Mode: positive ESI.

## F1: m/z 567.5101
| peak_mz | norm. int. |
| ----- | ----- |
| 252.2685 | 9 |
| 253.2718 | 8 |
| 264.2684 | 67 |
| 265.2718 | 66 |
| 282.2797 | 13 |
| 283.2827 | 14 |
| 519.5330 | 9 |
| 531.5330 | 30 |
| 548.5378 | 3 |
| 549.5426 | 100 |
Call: Ion formula probably C34H67N2O4+. Some main peaks are unassigned, so the spectrum may be mixed. RT = 444 s

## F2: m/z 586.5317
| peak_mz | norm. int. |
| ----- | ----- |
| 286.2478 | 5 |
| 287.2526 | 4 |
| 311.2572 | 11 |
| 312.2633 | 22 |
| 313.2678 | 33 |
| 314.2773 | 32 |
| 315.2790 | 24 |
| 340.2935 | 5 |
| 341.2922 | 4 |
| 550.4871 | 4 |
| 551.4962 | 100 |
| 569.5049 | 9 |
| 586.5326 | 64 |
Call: Ion formula probably C35H70NO5+. The selected precursor is its M+2 isotope peak. RT = 447 s

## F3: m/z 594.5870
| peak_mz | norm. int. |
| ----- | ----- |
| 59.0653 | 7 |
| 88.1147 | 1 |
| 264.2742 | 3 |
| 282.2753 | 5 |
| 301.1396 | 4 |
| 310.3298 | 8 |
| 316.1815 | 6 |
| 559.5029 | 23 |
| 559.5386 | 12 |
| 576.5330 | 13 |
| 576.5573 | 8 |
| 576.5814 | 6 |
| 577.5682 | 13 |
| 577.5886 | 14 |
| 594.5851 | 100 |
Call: Likely inorganic or metal-containing ion. RT = 465 s

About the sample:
Sample origin: Mus musculus
Sample: genotype: wild type; method: positive mode; material: tibialis anterior skeletal muscle
Data set: Metabolomics Workbench ST000753 - GNPS - Comparison of the metabolome and lipidome of wild type and mdx/mTR mice
